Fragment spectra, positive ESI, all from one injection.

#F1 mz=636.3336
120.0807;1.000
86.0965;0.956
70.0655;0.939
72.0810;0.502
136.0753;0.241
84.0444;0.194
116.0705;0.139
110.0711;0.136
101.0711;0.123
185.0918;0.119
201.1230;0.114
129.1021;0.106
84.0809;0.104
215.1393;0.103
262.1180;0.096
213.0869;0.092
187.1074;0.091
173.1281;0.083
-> Fragments with one fitting formula: 116.0705 C5H10NO2+, 110.0711 C5H8N3+, 101.0711 C4H9N2O+, 86.0965 C5H12N+, 84.0809 C5H10N+, 84.0444 C4H6NO+, 72.0810 C4H10N+, 70.0655 C4H8N+. Possible markers: 86.0965 (leucine or isoleucine immonium), 84.0444 (glutamate or glutamine fragment), 70.0655 (proline immonium). Elutes at 148 s.

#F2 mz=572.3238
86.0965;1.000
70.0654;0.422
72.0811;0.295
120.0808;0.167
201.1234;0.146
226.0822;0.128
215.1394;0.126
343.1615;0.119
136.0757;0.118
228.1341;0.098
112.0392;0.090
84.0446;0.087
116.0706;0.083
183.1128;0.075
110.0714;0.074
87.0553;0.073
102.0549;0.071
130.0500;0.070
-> Fragments with one fitting formula: 130.0500 C5H8NO3+, 116.0706 C5H10NO2+, 112.0392 C5H6NO2+, 102.0549 C4H8NO2+, 87.0553 C3H7N2O+, 86.0965 C5H12N+, 84.0446 C4H6NO+, 72.0811 C4H10N+, 70.0654 C4H8N+. Possible markers: 86.0965 (leucine or isoleucine immonium), 70.0654 (proline immonium). Elutes at 149 s.

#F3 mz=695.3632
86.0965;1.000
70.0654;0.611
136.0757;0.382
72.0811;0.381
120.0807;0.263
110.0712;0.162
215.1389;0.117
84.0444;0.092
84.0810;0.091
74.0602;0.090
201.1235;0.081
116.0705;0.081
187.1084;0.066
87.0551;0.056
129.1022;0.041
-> Fragments with one fitting formula: 116.0705 C5H10NO2+, 87.0551 C3H7N2O+, 86.0965 C5H12N+, 84.0810 C5H10N+, 84.0444 C4H6NO+, 74.0602 C3H8NO+, 72.0811 C4H10N+, 70.0654 C4H8N+. Possible markers: 86.0965 (leucine or isoleucine immonium), 70.0654 (proline immonium). Elutes at 153 s.

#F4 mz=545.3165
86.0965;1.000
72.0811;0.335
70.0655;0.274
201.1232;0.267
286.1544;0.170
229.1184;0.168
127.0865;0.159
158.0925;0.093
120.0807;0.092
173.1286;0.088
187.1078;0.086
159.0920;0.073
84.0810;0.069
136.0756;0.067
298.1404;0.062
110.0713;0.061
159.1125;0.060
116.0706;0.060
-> Fragments with one fitting formula: 159.0920 C10H11N2+, 116.0706 C5H10NO2+, 86.0965 C5H12N+, 84.0810 C5H10N+, 72.0811 C4H10N+, 70.0655 C4H8N+. Possible markers: 86.0965 (leucine or isoleucine immonium), 70.0655 (proline immonium). Elutes at 154 s.

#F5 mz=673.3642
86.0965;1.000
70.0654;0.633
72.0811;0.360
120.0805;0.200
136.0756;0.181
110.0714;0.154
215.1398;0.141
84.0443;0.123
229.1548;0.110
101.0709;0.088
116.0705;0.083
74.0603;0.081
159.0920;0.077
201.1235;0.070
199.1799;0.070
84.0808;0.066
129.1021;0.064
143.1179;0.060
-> Fragments with one fitting formula: 159.0920 C10H11N2+, 116.0705 C5H10NO2+, 101.0709 C4H9N2O+, 86.0965 C5H12N+, 84.0808 C5H10N+, 84.0443 C4H6NO+, 74.0603 C3H8NO+, 72.0811 C4H10N+, 70.0654 C4H8N+. Possible markers: 86.0965 (leucine or isoleucine immonium), 70.0654 (proline immonium). Elutes at 155 s.

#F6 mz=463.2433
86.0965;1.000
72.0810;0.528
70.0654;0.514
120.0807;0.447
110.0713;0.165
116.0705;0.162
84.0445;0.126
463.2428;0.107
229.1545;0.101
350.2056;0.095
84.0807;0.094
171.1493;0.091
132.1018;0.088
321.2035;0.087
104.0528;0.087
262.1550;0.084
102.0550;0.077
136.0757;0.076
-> Ion formula probably C24H35N2O7+. Another ion of the same compound would help confirm this. Elutes at 157 s.
Peak assignments: 463.2428 = precursor; 321.2035 = C14H29N2O6+; 229.1545 = C11H21N2O3+; 171.1493 = C9H19N2O+; 136.0757 = C8H10NO+; 132.1018 = C6H14NO2+; 116.0705 = C5H10NO2+; 102.0550 = C4H8NO2+; 86.0965 = C5H12N+; 84.0807 = C5H10N+; 84.0445 = C4H6NO+; 72.0810 = C4H10N+; 70.0654 = C4H8N+

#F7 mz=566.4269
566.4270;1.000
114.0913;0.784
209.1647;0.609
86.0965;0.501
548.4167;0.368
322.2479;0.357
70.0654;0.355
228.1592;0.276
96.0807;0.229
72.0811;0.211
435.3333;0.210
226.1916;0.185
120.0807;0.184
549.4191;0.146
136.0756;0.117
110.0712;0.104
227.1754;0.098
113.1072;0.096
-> Tentatively O=C1CCCCCNC(=O)CCCCCNC(=O)CCCCCNC(=O)CCCCCNC(=O)CCCCCN1 (C30H55N5O5, [M+H]+). A better scan would help confirm this. Elutes at 157 s.
Peak assignments: 566.4270 = precursor; 548.4167 = C30H54N5O4+ (loss of H2O); 435.3333 = C24H43N4O3+; 322.2479 = C18H32N3O2+; 228.1592 = C12H22NO3+; 227.1754 = C12H23N2O2+; 226.1916 = C12H24N3O+; 209.1647 = C12H21N2O+; 136.0756 = C8H10NO+; 114.0913 = C6H12NO+; 113.1072 = C6H13N2+; 110.0712 = C5H8N3+; 96.0807 = C6H10N+; 86.0965 = C5H12N+; 72.0811 = C4H10N+; 70.0654 = C4H8N+
Possible structures for C30H55N5O5 [M+H]+ (probability): O=C1CCCCCNC(=O)CCCCCNC(=O)CCCCCNC(=O)CCCCCNC(=O)CCCCCN1 0.53; none of these 0.47

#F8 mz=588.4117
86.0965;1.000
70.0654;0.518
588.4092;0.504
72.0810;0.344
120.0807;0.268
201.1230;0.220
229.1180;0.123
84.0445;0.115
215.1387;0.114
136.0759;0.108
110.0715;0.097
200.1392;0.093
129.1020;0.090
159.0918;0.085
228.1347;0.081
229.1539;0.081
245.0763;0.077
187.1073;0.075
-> Fragments with one fitting formula: 159.0918 C10H11N2+, 136.0759 C8H10NO+, 86.0965 C5H12N+, 84.0445 C4H6NO+, 72.0810 C4H10N+, 70.0654 C4H8N+. Possible markers: 86.0965 (leucine or isoleucine immonium), 70.0654 (proline immonium). Candidate ion formulas, none certain: C32H54N5O5+ (score 0.09, explains 100%). Elutes at 157 s.

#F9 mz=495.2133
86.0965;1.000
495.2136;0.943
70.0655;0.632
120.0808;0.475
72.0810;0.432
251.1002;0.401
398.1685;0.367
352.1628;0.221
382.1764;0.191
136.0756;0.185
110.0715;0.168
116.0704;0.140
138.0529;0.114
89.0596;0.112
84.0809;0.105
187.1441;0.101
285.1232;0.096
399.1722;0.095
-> Fragments with one fitting formula: 116.0704 C5H10NO2+, 89.0596 C4H9O2+, 86.0965 C5H12N+, 84.0809 C5H10N+, 72.0810 C4H10N+, 70.0655 C4H8N+. Possible markers: 86.0965 (leucine or isoleucine immonium), 70.0655 (proline immonium). Elutes at 160 s.

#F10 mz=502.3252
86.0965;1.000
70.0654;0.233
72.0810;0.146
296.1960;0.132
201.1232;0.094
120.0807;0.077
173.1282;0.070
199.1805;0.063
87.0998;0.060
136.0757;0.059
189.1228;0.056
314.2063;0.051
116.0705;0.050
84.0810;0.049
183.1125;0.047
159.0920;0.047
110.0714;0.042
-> Likely formula C23H43N5O7 ([M+H]+, ion C23H44N5O7+). A better scan would help confirm this. Elutes at 163 s.
Peak assignments: 314.2063 = C15H28N3O4+; 296.1960 = C15H26N3O3+; 201.1232 = C9H17N2O3+; 199.1805 = C11H23N2O+; 189.1228 = C8H17N2O3+; 183.1125 = C9H15N2O2+; 173.1282 = C8H17N2O2+; 159.0920 = C10H11N2+; 136.0757 = C8H10NO+; 116.0705 = C5H10NO2+; 110.0714 = C5H8N3+; 86.0965 = C5H12N+; 84.0810 = C5H10N+; 72.0810 = C4H10N+; 70.0654 = C4H8N+

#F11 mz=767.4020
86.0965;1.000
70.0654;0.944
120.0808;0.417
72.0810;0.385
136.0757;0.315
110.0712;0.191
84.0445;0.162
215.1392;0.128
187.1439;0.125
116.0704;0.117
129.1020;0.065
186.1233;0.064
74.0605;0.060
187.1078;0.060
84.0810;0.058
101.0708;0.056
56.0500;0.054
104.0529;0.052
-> Fragments with one fitting formula: 116.0704 C5H10NO2+, 110.0712 C5H8N3+, 101.0708 C4H9N2O+, 86.0965 C5H12N+, 84.0810 C5H10N+, 84.0445 C4H6NO+, 74.0605 C3H8NO+, 72.0810 C4H10N+, 70.0654 C4H8N+, 56.0500 C3H6N+. Possible markers: 110.0712 (histidine immonium), 86.0965 (leucine or isoleucine immonium), 84.0445 (glutamate or glutamine fragment). Elutes at 174 s.

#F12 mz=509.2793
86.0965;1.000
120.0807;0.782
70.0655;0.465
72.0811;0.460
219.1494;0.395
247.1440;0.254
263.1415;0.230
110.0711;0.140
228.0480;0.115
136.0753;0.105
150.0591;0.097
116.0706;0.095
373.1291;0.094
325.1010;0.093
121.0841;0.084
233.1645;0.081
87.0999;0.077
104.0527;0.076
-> Fragments with one fitting formula: 116.0706 C5H10NO2+, 110.0711 C5H8N3+, 86.0965 C5H12N+, 72.0811 C4H10N+, 70.0655 C4H8N+. Possible markers: 86.0965 (leucine or isoleucine immonium), 70.0655 (proline immonium). Elutes at 175 s.

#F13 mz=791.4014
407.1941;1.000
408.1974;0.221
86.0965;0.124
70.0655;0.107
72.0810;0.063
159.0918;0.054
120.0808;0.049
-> Fragments with one fitting formula: 159.0918 C10H11N2+, 86.0965 C5H12N+, 72.0810 C4H10N+, 70.0655 C4H8N+. Elutes at 179 s.

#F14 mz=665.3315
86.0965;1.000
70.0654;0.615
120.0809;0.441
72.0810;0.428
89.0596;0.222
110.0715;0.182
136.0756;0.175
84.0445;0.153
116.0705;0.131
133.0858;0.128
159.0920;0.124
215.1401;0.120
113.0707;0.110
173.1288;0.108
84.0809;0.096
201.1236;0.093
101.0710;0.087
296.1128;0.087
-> Fragments with one fitting formula: 159.0920 C10H11N2+, 116.0705 C5H10NO2+, 113.0707 C5H9N2O+, 101.0710 C4H9N2O+, 89.0596 C4H9O2+, 86.0965 C5H12N+, 84.0809 C5H10N+, 84.0445 C4H6NO+, 72.0810 C4H10N+, 70.0654 C4H8N+. Possible markers: 89.0596 (polyethylene glycol unit), 86.0965 (leucine or isoleucine immonium), 84.0445 (glutamate or glutamine fragment). Elutes at 179 s.

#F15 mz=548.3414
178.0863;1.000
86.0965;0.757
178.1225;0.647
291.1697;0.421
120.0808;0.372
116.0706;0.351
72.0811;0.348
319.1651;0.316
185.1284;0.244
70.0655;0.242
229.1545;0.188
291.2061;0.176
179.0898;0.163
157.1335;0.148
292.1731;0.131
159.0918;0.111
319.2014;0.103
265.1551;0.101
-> Fragments with one fitting formula: 159.0918 C10H11N2+, 116.0706 C5H10NO2+, 86.0965 C5H12N+, 72.0811 C4H10N+, 70.0655 C4H8N+. Possible markers: 86.0965 (leucine or isoleucine immonium), 70.0655 (proline immonium). Elutes at 181 s.

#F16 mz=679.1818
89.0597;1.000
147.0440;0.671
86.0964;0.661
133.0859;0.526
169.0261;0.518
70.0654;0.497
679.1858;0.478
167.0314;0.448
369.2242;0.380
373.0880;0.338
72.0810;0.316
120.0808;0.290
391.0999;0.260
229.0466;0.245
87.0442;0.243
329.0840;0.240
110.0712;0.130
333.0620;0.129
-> Fragments with one fitting formula: 89.0597 C4H9O2+, 87.0442 C4H7O2+, 86.0964 C5H12N+, 72.0810 C4H10N+, 70.0654 C4H8N+. Possible markers: 89.0597 (polyethylene glycol unit), 86.0964 (leucine or isoleucine immonium), 70.0654 (proline immonium). Elutes at 190 s.

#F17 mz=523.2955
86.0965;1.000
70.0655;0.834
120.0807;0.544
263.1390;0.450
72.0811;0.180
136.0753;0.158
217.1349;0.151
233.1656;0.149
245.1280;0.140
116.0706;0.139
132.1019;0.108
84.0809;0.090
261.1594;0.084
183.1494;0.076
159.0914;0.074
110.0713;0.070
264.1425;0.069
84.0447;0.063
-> Fragments with one fitting formula: 159.0914 C10H11N2+, 116.0706 C5H10NO2+, 86.0965 C5H12N+, 84.0809 C5H10N+, 84.0447 C4H6NO+, 72.0811 C4H10N+, 70.0655 C4H8N+. Possible markers: 86.0965 (leucine or isoleucine immonium), 70.0655 (proline immonium). Elutes at 190 s.

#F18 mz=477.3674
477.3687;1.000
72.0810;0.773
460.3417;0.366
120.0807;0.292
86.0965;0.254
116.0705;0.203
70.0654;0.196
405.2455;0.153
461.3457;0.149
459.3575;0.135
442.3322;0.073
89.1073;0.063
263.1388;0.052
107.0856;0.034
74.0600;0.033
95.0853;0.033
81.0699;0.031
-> Likely formula C28H48N2O4 ([M+H]+, ion C28H49N2O4+). Elutes at 194 s.
Peak assignments: 477.3687 = precursor; 460.3417 = C28H46NO4+ (loss of NH3); 459.3575 = C28H47N2O3+ (loss of H2O); 442.3322 = C28H44NO3+ (loss of H2O + NH3); 263.1388 = C14H19N2O3+; 116.0705 = C5H10NO2+; 107.0856 = C8H11+; 95.0853 = C7H11+; 89.1073 = C4H13N2+; 86.0965 = C5H12N+; 81.0699 = C6H9+; 74.0600 = C3H8NO+; 72.0810 = C4H10N+; 70.0654 = C4H8N+

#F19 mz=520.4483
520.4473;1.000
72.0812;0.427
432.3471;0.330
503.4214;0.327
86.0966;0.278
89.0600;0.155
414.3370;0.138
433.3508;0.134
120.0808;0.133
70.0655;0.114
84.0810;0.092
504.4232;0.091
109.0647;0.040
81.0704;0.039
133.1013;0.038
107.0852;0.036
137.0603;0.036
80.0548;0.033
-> Ion formula probably C31H58N3O3+. A better scan would help confirm this. Elutes at 204 s.
Peak assignments: 520.4473 = precursor; 503.4214 = C31H55N2O3+ (loss of NH3); 432.3471 = C27H46NO3+ (loss of C4H12N2); 137.0603 = C8H9O2+; 133.1013 = C10H13+; 109.0647 = C7H9O+; 107.0852 = C8H11+; 86.0966 = C5H12N+; 84.0810 = C5H10N+; 81.0704 = C6H9+; 72.0812 = C4H10N+; 70.0655 = C4H8N+

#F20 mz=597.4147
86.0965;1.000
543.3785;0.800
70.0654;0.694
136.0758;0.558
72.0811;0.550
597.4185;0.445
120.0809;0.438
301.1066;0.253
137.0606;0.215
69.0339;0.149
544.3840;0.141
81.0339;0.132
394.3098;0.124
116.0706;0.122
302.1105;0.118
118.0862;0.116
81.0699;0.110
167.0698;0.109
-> Fragments with one fitting formula: 137.0606 C8H9O2+, 136.0758 C8H10NO+, 118.0862 C5H12NO2+, 116.0706 C5H10NO2+, 86.0965 C5H12N+, 81.0699 C6H9+, 81.0339 C5H5O+, 72.0811 C4H10N+, 70.0654 C4H8N+, 69.0339 C4H5O+. Possible markers: 136.0758 (tyrosine immonium), 86.0965 (leucine or isoleucine immonium), 70.0654 (proline immonium). Elutes at 205 s.

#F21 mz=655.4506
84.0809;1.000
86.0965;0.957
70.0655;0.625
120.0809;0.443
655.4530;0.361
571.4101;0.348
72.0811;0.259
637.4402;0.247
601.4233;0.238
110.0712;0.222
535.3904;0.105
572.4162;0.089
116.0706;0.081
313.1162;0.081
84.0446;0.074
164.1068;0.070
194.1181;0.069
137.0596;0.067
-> Neutral losses: H2O to 637.4402. Candidate ion formulas, none certain: C35H63N2O9+ (score 0.82, explains 89%). The first would be C35H62N2O9 as [M+H]+. Assuming C35H63N2O9+: main product ions: 637.4402 C35H61N2O8+, 601.4233 C35H57N2O6+, 571.4101 C34H55N2O5+, 535.3904 C34H51N2O3+, 194.1181 C11H16NO2+, 164.1068 C10H14NO+, 137.0596 C8H9O2+, 116.0706 C5H10NO2+, 86.0965 C5H12N+, 84.0809 C5H10N+, 84.0446 C4H6NO+, 72.0811 C4H10N+, 70.0655 C4H8N+. Elutes at 206 s.

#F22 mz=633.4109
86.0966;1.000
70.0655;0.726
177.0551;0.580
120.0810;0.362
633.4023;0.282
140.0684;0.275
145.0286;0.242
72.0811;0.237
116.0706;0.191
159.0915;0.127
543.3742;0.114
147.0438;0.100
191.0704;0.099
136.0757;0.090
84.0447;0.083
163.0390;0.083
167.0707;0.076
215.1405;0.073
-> Fragments with one fitting formula: 159.0915 C10H11N2+, 116.0706 C5H10NO2+, 86.0966 C5H12N+, 84.0447 C4H6NO+, 72.0811 C4H10N+, 70.0655 C4H8N+. Possible markers: 86.0966 (leucine or isoleucine immonium), 70.0655 (proline immonium). Elutes at 206 s.

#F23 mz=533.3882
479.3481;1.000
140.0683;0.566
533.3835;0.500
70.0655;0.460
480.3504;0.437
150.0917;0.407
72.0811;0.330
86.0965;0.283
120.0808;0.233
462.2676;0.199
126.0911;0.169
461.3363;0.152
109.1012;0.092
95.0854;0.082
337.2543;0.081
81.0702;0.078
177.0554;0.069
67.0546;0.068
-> Fragments with one fitting formula: 150.0917 C9H12NO+, 109.1012 C8H13+, 95.0854 C7H11+, 86.0965 C5H12N+, 81.0702 C6H9+, 72.0811 C4H10N+, 70.0655 C4H8N+, 67.0546 C5H7+. Possible markers: 86.0965 (leucine or isoleucine immonium), 70.0655 (proline immonium). Elutes at 214 s.

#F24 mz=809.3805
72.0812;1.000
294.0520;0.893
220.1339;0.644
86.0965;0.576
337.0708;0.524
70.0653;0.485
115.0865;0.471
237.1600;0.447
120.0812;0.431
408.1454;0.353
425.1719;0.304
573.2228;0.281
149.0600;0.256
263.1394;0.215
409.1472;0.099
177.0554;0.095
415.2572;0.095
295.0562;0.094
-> Fragments with one fitting formula: 115.0865 C5H11N2O+, 86.0965 C5H12N+, 72.0812 C4H10N+, 70.0653 C4H8N+. Possible markers: 86.0965 (leucine or isoleucine immonium), 70.0653 (proline immonium). Elutes at 215 s.

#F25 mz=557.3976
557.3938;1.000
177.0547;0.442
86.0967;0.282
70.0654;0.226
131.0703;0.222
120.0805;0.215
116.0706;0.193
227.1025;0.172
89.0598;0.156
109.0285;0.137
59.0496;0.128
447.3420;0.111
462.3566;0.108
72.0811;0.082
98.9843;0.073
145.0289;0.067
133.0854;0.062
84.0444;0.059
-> Fragments with one fitting formula: 116.0706 C5H10NO2+, 89.0598 C4H9O2+, 86.0967 C5H12N+, 84.0444 C4H6NO+, 72.0811 C4H10N+, 70.0654 C4H8N+, 59.0496 C3H7O+. Possible markers: 89.0598 (polyethylene glycol unit), 86.0967 (leucine or isoleucine immonium), 70.0654 (proline immonium). Elutes at 217 s.

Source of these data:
Organism: Mus musculus
Instrument: Q Exactive
Strain: C57BL/6N
Material: feces
Method: C18 UHPLC, Q Exactive, positive mode
Study: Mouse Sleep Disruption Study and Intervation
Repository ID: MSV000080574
